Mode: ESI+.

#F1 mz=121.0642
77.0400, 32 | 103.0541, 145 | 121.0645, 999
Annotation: Best ion formula, uncertain: C8H9O+. This scan alone may not settle the call. RT = 2.2 min.
Peak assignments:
m/z 103.0541 C8H7+ (loss of H2O)
m/z 121.0645 C8H9O+ precursor

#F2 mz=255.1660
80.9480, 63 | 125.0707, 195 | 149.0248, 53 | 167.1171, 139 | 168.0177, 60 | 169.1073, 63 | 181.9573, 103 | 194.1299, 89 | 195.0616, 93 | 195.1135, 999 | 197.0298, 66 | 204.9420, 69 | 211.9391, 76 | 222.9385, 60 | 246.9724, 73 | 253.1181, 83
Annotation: Unknown. RT = 1.6 min

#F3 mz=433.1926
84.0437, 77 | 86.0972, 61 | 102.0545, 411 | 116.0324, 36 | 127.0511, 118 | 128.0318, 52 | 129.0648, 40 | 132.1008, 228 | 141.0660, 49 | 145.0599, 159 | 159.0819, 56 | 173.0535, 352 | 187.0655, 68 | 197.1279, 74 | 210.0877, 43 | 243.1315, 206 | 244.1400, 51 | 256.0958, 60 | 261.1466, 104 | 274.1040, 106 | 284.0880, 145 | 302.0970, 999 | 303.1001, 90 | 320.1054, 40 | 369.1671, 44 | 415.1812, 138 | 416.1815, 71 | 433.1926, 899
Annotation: Likely formula C17H28N4O9 ([M+H]+, ion C17H29N4O9+). Class: Polypeptides. This scan alone may not settle the call. RT = 2.2 min.
Peak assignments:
m/z 84.0437 C4H6NO+
m/z 86.0972 C5H12N+
m/z 102.0545 C4H8NO2+
m/z 132.1008 C6H14NO2+
m/z 141.0660 C6H9N2O2+
m/z 145.0599 C5H9N2O3+
m/z 197.1279 C10H17N2O2+
m/z 210.0877 C9H12N3O3+
m/z 256.0958 C15H14NO3+
m/z 302.0970 C11H16N3O7+
m/z 415.1812 C17H27N4O8+ (loss of H2O)
m/z 433.1926 C17H29N4O9+ precursor

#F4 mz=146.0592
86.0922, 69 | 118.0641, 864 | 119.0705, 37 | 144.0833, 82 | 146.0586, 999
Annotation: Best ion formula, uncertain: C9H8NO+. This scan alone may not settle the call. RT = 2.1 min.
Peak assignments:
m/z 118.0641 C8H8N+ (loss of CO)
m/z 146.0586 C9H8NO+ precursor

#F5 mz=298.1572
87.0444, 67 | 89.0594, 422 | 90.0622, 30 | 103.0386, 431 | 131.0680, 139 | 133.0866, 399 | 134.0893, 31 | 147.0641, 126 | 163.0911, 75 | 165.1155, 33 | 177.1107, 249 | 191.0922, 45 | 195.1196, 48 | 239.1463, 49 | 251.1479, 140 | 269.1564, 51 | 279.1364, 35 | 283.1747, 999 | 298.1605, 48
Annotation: Low-mass fragments fit 89.0594 C4H9O2+, 87.0444 C4H7O2+. RT = 2.4 min

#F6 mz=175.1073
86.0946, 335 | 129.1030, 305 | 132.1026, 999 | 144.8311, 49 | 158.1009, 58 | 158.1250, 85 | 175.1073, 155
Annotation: The ion is C7H15N2O3+. This scan alone may not settle the call. RT = 2.4 min

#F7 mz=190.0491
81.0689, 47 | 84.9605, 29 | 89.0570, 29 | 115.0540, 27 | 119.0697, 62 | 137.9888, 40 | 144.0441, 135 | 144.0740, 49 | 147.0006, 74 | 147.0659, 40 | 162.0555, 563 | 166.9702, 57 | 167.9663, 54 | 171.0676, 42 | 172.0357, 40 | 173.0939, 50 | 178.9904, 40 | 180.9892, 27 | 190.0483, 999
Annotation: [M+H]+ of C10H7NO3; best candidate, uncertain: Kynurenic acid, O=C(O)c1cc(=O)c2ccccc2[nH]1. This scan alone may not settle the call. RT = 2.3 min.
Peak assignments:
m/z 115.0540 C9H7+ (loss of CHNO3)
m/z 144.0441 C9H6NO+ (loss of CH2O2)
m/z 162.0555 C9H8NO2+ (loss of CO)
m/z 190.0483 C10H8NO3+ precursor
Structure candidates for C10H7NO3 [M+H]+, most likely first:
Kynurenic acid, O=C(O)c1cc(=O)c2ccccc2[nH]1: 0.50
8-hydroxy-2-quinolinecarboxylic acid, O=C(O)c1ccc2cccc(O)c2n1: 0.09
other: 0.41

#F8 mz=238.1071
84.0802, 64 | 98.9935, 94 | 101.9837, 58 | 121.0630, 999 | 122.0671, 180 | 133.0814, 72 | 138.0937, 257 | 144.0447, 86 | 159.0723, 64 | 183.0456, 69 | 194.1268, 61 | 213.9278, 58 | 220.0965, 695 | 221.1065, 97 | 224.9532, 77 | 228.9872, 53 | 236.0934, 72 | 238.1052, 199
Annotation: The ion is C12H16NO4+. This scan alone may not settle the call. Some main peaks are unassigned, so the spectrum may be mixed. RT = 2.5 min

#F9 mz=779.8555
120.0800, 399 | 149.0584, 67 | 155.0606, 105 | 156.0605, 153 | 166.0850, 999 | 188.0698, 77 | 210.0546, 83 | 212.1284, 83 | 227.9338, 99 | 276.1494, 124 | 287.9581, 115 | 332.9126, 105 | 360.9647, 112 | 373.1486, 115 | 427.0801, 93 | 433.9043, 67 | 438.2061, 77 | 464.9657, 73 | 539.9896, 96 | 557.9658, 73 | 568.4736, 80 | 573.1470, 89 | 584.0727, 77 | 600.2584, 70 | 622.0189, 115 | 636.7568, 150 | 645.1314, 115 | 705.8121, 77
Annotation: Low-mass fragments fit 155.0606 C10H7N2+, 120.0800 C8H10N+. RT = 1.0 min

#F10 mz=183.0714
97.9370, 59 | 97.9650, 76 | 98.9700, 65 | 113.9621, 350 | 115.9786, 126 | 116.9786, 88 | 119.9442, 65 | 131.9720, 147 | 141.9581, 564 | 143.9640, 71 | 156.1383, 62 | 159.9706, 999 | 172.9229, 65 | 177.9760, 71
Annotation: Reads as inorganic or metal-containing ion. This scan alone may not settle the call. RT = 1.5 min

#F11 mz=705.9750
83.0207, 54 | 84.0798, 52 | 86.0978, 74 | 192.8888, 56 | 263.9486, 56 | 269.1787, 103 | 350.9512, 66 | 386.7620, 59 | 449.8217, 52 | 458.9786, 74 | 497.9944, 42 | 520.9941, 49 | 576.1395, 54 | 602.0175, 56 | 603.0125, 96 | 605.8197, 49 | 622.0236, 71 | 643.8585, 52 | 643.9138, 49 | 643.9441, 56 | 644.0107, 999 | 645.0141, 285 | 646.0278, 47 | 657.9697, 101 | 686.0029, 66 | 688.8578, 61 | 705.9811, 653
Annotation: Precursor loses CH4S to 657.9697. Low-mass fragments fit 84.0798 C5H10N+. Formula candidates: C19H22FKNO20S2+, score 1.00. If right, neutral C19H22FNO20S2, [M+K]+. RT = 1.3 min

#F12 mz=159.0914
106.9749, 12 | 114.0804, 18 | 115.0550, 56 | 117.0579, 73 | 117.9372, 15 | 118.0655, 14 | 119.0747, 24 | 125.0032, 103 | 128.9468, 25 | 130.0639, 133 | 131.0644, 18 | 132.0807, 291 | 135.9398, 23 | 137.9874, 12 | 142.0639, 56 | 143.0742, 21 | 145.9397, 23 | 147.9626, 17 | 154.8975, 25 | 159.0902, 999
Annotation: The ion is C10H11N2+. This scan alone may not settle the call. RT = 2.1 min.
Peak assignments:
m/z 117.0579 C8H7N+•
m/z 118.0655 C8H8N+ (loss of C2H3N)
m/z 130.0639 C9H8N+ (loss of CH3N)
m/z 132.0807 C9H10N+ (loss of HCN)
m/z 142.0639 C10H8N+ (loss of NH3)
m/z 159.0902 C10H11N2+ precursor

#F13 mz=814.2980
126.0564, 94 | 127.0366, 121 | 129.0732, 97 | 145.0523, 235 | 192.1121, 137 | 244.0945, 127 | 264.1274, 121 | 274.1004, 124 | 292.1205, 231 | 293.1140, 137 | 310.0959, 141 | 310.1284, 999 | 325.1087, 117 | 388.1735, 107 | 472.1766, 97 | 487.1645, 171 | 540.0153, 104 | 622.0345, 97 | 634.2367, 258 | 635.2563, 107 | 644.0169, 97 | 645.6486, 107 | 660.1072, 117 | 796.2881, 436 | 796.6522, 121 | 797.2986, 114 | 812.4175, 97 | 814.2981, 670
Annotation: Precursor loses H2O to 796.2881, C6H12O6 to 634.2367. RT = 2.0 min

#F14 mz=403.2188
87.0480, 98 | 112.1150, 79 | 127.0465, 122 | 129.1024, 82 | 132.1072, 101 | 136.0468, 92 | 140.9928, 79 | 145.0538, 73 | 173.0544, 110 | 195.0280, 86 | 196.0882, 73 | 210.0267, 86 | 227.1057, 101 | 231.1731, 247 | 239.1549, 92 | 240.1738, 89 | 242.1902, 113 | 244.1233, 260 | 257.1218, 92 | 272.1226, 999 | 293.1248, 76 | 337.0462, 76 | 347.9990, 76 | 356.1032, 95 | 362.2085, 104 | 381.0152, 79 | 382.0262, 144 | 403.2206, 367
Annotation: Low-mass fragments fit 173.0544 C6H9N2O4+, 129.1024 C6H13N2O+. RT = 2.7 min

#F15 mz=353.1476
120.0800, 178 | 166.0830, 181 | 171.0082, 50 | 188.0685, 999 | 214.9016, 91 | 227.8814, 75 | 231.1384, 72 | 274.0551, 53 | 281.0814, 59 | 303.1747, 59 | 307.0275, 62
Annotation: Best ion formula, uncertain: C18H22N2NaO4+. RT = 1.0 min.
Peak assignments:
m/z 120.0800 C8H10N+
m/z 166.0830 C7H13NNaO2+
m/z 188.0685 C9H11NNaO2+
m/z 231.1384 C15H19O2+

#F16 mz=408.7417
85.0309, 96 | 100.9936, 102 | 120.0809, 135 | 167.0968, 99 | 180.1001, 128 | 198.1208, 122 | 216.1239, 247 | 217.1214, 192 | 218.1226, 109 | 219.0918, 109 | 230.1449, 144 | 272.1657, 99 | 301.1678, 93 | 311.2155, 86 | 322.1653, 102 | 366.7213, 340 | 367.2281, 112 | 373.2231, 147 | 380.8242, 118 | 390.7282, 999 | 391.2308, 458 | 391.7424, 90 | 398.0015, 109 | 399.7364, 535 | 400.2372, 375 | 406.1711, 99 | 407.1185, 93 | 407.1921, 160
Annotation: Low-mass fragments fit 120.0809 C8H10N+. RT = 2.6 min

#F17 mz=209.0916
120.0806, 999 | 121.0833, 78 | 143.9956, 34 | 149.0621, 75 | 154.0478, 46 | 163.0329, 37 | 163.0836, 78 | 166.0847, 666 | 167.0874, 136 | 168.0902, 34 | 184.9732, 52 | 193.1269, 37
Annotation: Best ion formula, uncertain: C10H13N2O3+. This ion alone may not settle the call. RT = 2.7 min.
Peak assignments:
m/z 120.0806 C8H10N+ (loss of C2H3NO3)

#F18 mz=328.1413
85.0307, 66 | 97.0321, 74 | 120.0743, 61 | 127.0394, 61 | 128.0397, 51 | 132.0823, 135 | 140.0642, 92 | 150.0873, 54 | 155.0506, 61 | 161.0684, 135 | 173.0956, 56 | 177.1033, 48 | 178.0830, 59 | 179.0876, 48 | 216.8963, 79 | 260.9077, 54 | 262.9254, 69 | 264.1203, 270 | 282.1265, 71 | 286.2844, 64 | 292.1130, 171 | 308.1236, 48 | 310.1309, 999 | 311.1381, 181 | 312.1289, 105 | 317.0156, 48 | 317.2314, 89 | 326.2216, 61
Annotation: Precursor loses H2O to 310.1309. Low-mass fragments fit 127.0394 C6H7O3+. Formula candidates: C12H26NO7S+, score 0.14. RT = 1.2 min

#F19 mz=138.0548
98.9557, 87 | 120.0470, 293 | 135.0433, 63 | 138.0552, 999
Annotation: The ion is C7H8NO2+. RT = 1.2 min

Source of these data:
Organism or sample type: Homo sapiens
Instrument: maXis impact HD
Run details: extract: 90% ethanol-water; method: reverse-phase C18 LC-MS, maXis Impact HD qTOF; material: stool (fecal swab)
Project: American Gut Phase 1 - Metabolomics
Keywords: human, stool, fecal, metabolome
